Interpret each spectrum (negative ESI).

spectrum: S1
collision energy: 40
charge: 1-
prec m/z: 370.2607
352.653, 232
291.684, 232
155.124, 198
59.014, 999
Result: Tentative composition C20H36NO5-. Estimated probability 0.90. RT = 12.7 min

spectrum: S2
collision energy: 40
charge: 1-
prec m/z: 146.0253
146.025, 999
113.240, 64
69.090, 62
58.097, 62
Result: The ion is C8H4NO2-. A better scan would help confirm this. RT = 12.7 min

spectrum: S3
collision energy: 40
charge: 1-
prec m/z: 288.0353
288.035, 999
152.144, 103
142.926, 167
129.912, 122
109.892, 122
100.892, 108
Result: Likely inorganic or metal-containing ion. Estimated probability 0.65. RT = 12.7 min

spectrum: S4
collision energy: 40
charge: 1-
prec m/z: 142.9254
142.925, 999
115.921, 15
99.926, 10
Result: Tentative composition C3BrN2-. RT = 12.7 min

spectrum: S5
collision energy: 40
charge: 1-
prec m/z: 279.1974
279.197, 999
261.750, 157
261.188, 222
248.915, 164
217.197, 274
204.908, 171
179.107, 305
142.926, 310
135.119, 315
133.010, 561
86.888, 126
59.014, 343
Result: Neutral losses: H2O to 261.188. The ion is C17H27O3-. RT = 12.7 min

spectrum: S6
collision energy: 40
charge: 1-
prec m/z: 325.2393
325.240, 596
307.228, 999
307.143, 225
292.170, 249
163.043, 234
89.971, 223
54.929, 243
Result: Neutral losses: H2O to 307.228. Tentative composition C19H33O4-. RT = 12.7 min

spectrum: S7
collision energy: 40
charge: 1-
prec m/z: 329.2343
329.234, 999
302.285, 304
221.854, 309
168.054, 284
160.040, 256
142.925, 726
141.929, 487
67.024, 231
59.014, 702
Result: Tentative composition C18H33O5-. A better scan would help confirm this. Some main peaks are unassigned, so the spectrum may be mixed. RT = 12.8 min

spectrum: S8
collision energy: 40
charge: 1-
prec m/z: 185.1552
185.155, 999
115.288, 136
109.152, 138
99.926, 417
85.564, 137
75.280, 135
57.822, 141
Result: The ion is C11H21O2-. A better scan would help confirm this. RT = 12.8 min

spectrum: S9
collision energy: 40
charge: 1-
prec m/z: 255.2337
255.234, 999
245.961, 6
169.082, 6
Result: Tentative composition C16H31O2-. A better scan would help confirm this. RT = 12.8 min

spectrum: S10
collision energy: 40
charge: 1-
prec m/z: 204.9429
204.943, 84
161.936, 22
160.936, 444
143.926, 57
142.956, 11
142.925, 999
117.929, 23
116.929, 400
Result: Likely inorganic or metal-containing ion. Estimated probability 0.80. RT = 12.8 min

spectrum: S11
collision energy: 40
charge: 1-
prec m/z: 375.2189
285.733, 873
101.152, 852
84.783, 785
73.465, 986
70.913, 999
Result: Tentative composition C22H31O5-. A better scan would help confirm this. Some main peaks are unassigned, so the spectrum may be mixed. RT = 12.8 min

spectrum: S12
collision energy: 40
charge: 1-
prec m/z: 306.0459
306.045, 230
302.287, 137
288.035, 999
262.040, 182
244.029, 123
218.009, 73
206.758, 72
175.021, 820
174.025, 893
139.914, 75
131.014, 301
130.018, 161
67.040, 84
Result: Neutral losses: H2O to 288.035. Candidate ion formulas, none certain: C14H10ClFN3O2-, score 0.18. RT = 12.8 min

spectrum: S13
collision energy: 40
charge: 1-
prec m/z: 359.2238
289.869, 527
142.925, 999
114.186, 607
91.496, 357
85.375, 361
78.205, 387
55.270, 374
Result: Tentative composition C22H31O4-. A better scan would help confirm this. Some main peaks are unassigned, so the spectrum may be mixed. RT = 12.8 min

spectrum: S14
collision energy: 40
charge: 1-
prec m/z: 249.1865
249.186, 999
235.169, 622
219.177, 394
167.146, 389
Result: Neutral losses: CH2O to 219.177. The ion is C16H25O2-. RT = 12.8 min

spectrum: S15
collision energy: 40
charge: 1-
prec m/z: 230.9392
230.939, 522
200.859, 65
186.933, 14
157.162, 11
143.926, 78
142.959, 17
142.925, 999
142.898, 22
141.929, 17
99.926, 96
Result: Likely inorganic or metal-containing ion. Estimated probability 0.80. RT = 12.8 min

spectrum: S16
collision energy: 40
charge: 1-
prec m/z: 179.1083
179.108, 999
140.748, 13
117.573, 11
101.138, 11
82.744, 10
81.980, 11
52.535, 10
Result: The ion is C11H15O2-. A better scan would help confirm this. RT = 12.8 min

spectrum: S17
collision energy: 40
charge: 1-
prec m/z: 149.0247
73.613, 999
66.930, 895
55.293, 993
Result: Tentative composition C8H5O3-. A better scan would help confirm this. Some main peaks are unassigned, so the spectrum may be mixed. RT = 12.9 min

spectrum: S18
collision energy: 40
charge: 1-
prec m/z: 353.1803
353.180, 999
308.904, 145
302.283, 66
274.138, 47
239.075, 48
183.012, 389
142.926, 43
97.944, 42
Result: Tentative composition C19H29O4S-. Estimated probability 0.50. RT = 12.9 min

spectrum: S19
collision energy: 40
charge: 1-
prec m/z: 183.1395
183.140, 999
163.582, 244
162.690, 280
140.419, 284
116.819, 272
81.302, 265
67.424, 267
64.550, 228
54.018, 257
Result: Tentative composition C11H19O2-. A better scan would help confirm this. Some main peaks are unassigned, so the spectrum may be mixed. RT = 12.9 min

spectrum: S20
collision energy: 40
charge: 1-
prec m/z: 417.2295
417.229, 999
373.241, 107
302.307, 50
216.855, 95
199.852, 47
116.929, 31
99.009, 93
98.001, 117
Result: Tentative composition C24H33O6-. RT = 12.9 min

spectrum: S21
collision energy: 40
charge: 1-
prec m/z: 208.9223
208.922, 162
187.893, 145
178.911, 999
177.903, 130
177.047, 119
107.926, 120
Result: Likely inorganic or metal-containing ion. Estimated probability 0.65. The spectrum may be mixed. RT = 12.9 min

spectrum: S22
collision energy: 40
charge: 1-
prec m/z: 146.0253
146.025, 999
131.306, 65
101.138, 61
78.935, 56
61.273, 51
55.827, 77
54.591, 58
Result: Tentative composition C8H4NO2-. A better scan would help confirm this. RT = 12.9 min

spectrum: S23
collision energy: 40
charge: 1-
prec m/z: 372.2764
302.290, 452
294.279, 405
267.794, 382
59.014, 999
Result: Tentative composition C20H38NO5-. RT = 12.9 min

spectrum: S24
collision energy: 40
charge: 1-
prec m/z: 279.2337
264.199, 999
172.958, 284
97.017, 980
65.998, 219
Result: Tentative composition C18H31O2-. Some main peaks are unassigned, so the spectrum may be mixed. The spectrum may be mixed. RT = 12.9 min

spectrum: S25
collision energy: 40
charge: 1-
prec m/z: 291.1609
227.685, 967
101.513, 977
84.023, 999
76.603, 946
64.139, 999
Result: Tentative composition C17H23O4-. A better scan would help confirm this. The spectrum may be mixed. RT = 12.9 min

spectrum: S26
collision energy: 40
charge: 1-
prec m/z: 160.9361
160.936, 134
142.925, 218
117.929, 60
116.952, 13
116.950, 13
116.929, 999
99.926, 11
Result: Likely inorganic or metal-containing ion. Estimated probability 0.80. RT = 12.9 min

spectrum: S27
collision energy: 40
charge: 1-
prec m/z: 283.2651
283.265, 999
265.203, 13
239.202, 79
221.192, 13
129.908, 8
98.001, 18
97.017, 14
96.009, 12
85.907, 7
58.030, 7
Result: Tentatively the lipid FA 18:0 (C18H36O2, [M-H]-). Estimated probability 0.59. RT = 13.0 min

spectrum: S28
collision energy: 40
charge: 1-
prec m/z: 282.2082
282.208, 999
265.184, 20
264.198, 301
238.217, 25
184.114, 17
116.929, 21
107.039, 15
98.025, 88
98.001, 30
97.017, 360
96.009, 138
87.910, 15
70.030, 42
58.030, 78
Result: Neutral losses: H2O to 264.198. Tentatively the lipid FA 16:2;O2 amide (C16H29NO3, [M-H]-). Estimated probability 0.61. RT = 13.0 min

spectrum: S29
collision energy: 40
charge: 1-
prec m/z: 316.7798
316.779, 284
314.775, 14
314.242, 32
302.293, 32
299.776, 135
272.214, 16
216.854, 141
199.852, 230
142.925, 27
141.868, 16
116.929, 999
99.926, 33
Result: Likely inorganic or metal-containing ion. Estimated probability 0.80. RT = 13.0 min

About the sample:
Sample origin: Mus musculus
Acquired on: Thermo Q Exactive HF hybrid Orbitrap
This injection: genotype: wild type; strain: C57 (wild-type control for Shank3b); material: anterior cingulate cortex; sample source: Anterior Cingulate Cortex; chromatography: Reversed phase; Thermo Hypersil GOLD aQ (100 x 2.1mm,1.9um); treatment: WT
Dataset: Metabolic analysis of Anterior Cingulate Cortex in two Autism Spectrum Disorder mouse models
